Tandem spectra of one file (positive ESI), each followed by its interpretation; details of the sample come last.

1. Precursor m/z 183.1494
strong (>30%): 156.1388 [C9H18NO+ (loss of HCN)] 183.1498 [C10H19N2O+ (precursor)]
medium (5-30%): 159.9693
weak (<5%): 80.9451 97.0673 141.9593 155.0678 157.1406
Ion C10H19N2O+, likely [M+H]+ of C10H18N2O; structure open. A better scan would help confirm this. Retention time: 3.4 min.

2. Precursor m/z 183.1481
strong (>30%): 156.1387 [C9H18NO+ (loss of HCN)] 183.1491 [C10H19N2O+ (precursor)]
medium (5-30%): 157.1436 159.9695 177.9813
weak (<5%): 91.0562 97.0672 97.9675 141.9580
Ion C10H19N2O+, likely [M+H]+ of C10H18N2O; structure open. Retention time: 3.4 min.

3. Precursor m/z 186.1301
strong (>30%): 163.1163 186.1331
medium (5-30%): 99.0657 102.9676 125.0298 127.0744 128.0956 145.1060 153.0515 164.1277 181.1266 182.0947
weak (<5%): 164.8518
No annotation. Retention time: 3.7 min.

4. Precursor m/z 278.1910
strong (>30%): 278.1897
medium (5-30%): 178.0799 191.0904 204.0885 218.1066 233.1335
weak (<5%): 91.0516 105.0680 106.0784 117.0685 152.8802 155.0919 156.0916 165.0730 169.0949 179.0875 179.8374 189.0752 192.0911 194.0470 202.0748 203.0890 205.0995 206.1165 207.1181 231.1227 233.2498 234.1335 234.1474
The ion is C20H24N+. A better scan would help confirm this. Retention time: 4.2 min.

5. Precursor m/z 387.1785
strong (>30%): 105.0696 [C8H9+]
medium (5-30%): 83.0529 85.0251 91.0012 91.0562 106.0735 119.0484 [C8H7O+] 121.0707 122.0672 267.1256
weak (<5%): 91.0415 103.0511 111.0419 127.0384 173.0401 214.9887 340.9150
Ion C22H27O6+, likely [M+H]+ of C22H26O6; structure open. A better scan would help confirm this. Retention time: 4.8 min.
Possible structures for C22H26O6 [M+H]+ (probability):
Cc1ccc(C2OC3COC(c4ccc(C)cc4)OC3C(C(O)CO)O2)cc1, p=0.42
Cc1ccccc1C1OC2COC(c3ccccc3C)OC2C(C(O)CO)O1, p=0.06
Cc1ccc(C2OCC(C3OC(c4ccc(C)cc4)OC3C(O)CO)O2)cc1, p=0.03
Cc1ccc(C2OCC(C(O)C(O)C3COC(c4ccc(C)cc4)O3)O2)cc1, p=0.03
something else, p=0.46

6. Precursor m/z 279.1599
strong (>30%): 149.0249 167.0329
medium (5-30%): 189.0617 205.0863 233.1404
The ion is C16H23O4+. A better scan would help confirm this. Some main peaks are unassigned, so the spectrum may be mixed. Retention time: 6.3 min.

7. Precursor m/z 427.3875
strong (>30%): 324.3257 [C21H42NO+] 325.3343 427.3919 [C25H51N2O3+ (precursor)]
medium (5-30%): 267.2654 307.1106 323.9503 388.9206
weak (<5%): 203.1287 233.1557 324.2751 326.3856 327.2825 359.0002 385.1870 425.1858
[M+H]+ of C25H50N2O3; a weak lead is carboxymethyl-dimethyl-[3-(octadecanoylamino)propyl]azanium, CCCCCCCCCCCCCCCCCC(=O)NCCC[N+](C)(C)CC(=O)[O-] or something close to it. Retention time: 6.4 min.
Possible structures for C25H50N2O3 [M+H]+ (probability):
carboxymethyl-dimethyl-[3-(octadecanoylamino)propyl]azanium, CCCCCCCCCCCCCCCCCC(=O)NCCC[N+](C)(C)CC(=O)[O-], p=0.66
CC(C)CCCCCCCCCCCCCCC(=O)NCCC[N+](C)(C)CC(=O)[O-], p=0.06
something else, p=0.28

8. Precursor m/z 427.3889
strong (>30%): 324.3259 [C21H42NO+] 325.3318
medium (5-30%): 427.3904 [C25H51N2O3+ (precursor)]
weak (<5%): 120.9641 281.1390 324.1980 326.3347 404.9859 425.2906
[M+H]+ of C25H50N2O3; a weak lead is carboxymethyl-dimethyl-[3-(octadecanoylamino)propyl]azanium, CCCCCCCCCCCCCCCCCC(=O)NCCC[N+](C)(C)CC(=O)[O-] or something close to it. Retention time: 6.4 min.
Possible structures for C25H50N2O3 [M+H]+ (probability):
carboxymethyl-dimethyl-[3-(octadecanoylamino)propyl]azanium, CCCCCCCCCCCCCCCCCC(=O)NCCC[N+](C)(C)CC(=O)[O-], p=0.68
CC(C)CCCCCCCCCCCCCCC(=O)NCCC[N+](C)(C)CC(=O)[O-], p=0.06
something else, p=0.26

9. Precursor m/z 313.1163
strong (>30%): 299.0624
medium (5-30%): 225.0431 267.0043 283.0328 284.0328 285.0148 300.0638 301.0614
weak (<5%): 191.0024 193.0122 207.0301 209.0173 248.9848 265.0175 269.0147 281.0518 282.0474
Likely siloxane background ion. Retention time: 7.1 min.

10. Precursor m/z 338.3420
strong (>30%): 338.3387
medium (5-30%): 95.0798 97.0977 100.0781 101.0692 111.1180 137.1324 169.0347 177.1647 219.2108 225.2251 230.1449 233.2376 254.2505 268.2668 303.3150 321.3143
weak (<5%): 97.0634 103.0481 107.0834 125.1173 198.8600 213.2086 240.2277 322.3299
Ion C22H44NO+, likely [M+H]+ of C22H43NO; structure open. Retention time: 8.3 min.

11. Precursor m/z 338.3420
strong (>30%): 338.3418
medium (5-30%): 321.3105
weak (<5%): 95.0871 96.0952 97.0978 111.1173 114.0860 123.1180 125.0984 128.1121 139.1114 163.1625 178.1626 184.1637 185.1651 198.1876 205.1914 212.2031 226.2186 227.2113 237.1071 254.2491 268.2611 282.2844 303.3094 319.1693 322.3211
The ion is C22H44NO+. Retention time: 8.3 min.

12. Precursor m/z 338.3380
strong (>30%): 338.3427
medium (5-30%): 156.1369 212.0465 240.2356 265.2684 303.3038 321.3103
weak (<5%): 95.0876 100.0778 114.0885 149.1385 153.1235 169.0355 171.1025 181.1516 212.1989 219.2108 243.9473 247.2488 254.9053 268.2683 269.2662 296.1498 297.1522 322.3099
Losses from the precursor: NH3 to 321.3103. Retention time: 8.3 min.

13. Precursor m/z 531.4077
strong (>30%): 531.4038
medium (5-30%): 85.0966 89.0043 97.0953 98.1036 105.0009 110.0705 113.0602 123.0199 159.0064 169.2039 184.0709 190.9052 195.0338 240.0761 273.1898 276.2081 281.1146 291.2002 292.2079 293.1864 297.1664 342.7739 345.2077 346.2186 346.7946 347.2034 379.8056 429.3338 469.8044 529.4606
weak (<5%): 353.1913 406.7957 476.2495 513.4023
[M+H]+ of C30H58O5S; a weak lead is Didodecyl 3,3'-sulphinylbispropionate, CCCCCCCCCCCCOC(=O)CC[S+]([O-])CCC(=O)OCCCCCCCCCCCC or something close to it. Retention time: 8.9 min.

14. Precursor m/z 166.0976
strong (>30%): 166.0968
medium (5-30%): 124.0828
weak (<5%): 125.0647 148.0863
Ion formula probably C8H12N3O+. A better scan would help confirm this. Retention time: 9.1 min.

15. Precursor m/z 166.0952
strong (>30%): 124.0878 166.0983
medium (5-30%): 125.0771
Ion C8H12N3O+, likely [M+H]+ of C8H11N3O; structure open. Retention time: 9.3 min.

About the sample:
MS platform: maXis
Sample: run type: blank
Title: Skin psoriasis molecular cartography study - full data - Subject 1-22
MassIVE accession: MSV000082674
